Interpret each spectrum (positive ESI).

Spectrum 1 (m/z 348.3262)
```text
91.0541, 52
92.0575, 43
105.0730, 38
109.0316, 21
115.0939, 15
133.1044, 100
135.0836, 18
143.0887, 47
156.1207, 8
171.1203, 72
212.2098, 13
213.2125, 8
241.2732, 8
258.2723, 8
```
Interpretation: Composition C23H42NO+; not identified further. This scan alone may not settle the call. Some main peaks are unassigned, so the spectrum may be mixed. tR 8.9 min.

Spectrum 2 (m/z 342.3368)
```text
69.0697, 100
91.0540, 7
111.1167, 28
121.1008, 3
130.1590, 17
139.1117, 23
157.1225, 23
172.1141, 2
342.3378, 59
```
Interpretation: Formula candidates: C21H44NO2+ (score 0.89, explains 92%). Top candidate: [M+H]+ of C21H43NO2. If C21H44NO2+: peaks explained: 157.1225 C9H17O2+, 139.1117 C9H15O+, 130.1590 C8H20N+, 111.1167 C8H15+, 91.0540 C7H7+, 69.0697 C5H9+. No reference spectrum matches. tR 8.9 min.

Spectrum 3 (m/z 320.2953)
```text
91.0541, 100 (C7H7+)
212.2378, 30 (C14H30N+ (C7H8O lost))
228.2328, 31 (C14H30NO+ (C7H8 lost))
276.9268, 4
320.2958, 29 (C21H38NO+ (precursor))
```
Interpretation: Likely formula C21H38NO ([M]+, ion C21H38NO+). Class: Benzene and substituted derivatives. (p = 0.92). tR 9.0 min.
Ranked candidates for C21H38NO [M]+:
- benzyl-(12-hydroxydodecyl)-dimethylazanium, C[N+](C)(CCCCCCCCCCCCO)Cc1ccccc1 0.30
- benzyl-(2-hydroxydodecyl)-dimethylazanium, CCCCCCCCCCC(O)C[N+](C)(C)Cc1ccccc1 0.12
- benzyl-(11-hydroxydodecyl)-dimethylazanium, CC(O)CCCCCCCCCC[N+](C)(C)Cc1ccccc1 0.10
- something else 0.48

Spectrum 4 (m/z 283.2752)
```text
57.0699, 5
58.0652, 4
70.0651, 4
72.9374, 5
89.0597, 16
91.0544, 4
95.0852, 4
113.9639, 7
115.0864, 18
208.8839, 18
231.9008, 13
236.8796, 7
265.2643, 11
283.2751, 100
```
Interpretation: Best ion formula, uncertain: C17H35N2O+. This scan alone may not settle the call. tR 9.0 min.

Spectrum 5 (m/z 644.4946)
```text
85.0650, 4
87.0446, 28 (C4H7O2+)
87.0629, 4
89.0602, 100 (C4H9O2+)
90.0628, 4
101.0604, 10 (C5H9O2+)
133.0869, 52 (C6H13O3+)
177.1133, 13
184.7771, 4
197.1299, 4
252.1420, 4
459.2807, 9 (C20H43O11+ (C12H27N lost))
563.9949, 5
```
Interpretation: Likely formula C32H66O11 ([M+NH4]+, ion C32H70NO11+). Class: Organooxygen compounds. (p = 0.87). tR 9.0 min.
Ranked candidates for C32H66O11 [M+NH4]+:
- CCCCCCCCCCCCOCCOCCOCCOCCOCCOCCOCCOCCOCCOCCO 0.37
- CC(C)CC(C)CC(CC(C)C)OCCOCCOCCOCCOCCOCCOCCOCCOCCOCCO 0.06
- CCCCCCCCCCC(C)OCCOCCOCCOCCOCCOCCOCCOCCOCCOCCO (in silico) 0.04
- something else 0.53

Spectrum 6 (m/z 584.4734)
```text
87.0441, 18 (C4H7O2+)
89.0597, 100 (C4H9O2+)
131.0271, 6
131.0882, 6
133.0862, 65 (C6H13O3+)
151.8824, 5
177.1131, 16
246.7237, 6
371.2295, 31
448.2230, 6
466.2366, 6
```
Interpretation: Best ion formula, uncertain: C30H66NO9+. This spectrum alone may not be enough to confirm it. (p = 0.62). tR 9.0 min.
Ranked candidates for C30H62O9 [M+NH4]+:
- CCCCCCCCCCCCCCOCCOCCOCCOCCOCCOCCOCCOCCO 0.26
- something else 0.74

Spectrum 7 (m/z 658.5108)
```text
87.0439, 14 (C4H7O2+)
87.0622, 4
89.0597, 100 (C4H9O2+)
133.0861, 65 (C6H13O3+)
171.8069, 3
177.1128, 14 (C8H17O4+)
223.8711, 4
290.2545, 4
345.8794, 4
384.2615, 3
459.2821, 17
```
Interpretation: Likely formula C33H68O11 ([M+NH4]+, ion C33H72NO11+). Class: Organooxygen compounds. (p = 0.78). tR 9.0 min.
Ranked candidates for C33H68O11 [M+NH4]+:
- C13-Alcohol-10-ethoxylate, CCCCCCCCCCCCCOCCOCCOCCOCCOCCOCCOCCOCCOCCOCCO 0.23
- CCCCCCCCCCCC(C)OCCOCCOCCOCCOCCOCCOCCOCCOCCOCCO 0.20
- CC(C)CCCCCCCCCCOCCOCCOCCOCCOCCOCCOCCOCCOCCOCCO 0.05
- something else 0.52

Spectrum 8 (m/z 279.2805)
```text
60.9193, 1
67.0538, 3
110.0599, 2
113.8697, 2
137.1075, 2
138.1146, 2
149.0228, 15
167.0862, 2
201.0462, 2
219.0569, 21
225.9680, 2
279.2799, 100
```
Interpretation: Low-mass fragments fit 137.1075 C8H13N2+, 67.0538 C5H7+. No confident formula. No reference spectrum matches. tR 9.0 min.

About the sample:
Organism or sample type: Burkholderia
MS platform: Orbitrap ID-X
Study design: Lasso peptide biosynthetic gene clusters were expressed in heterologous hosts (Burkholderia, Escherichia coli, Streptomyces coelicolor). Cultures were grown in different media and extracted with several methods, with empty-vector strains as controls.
Genotype: empty vector control
Method: Orbitrap ID-X LC-MS/MS
Extract: butanol
Dataset: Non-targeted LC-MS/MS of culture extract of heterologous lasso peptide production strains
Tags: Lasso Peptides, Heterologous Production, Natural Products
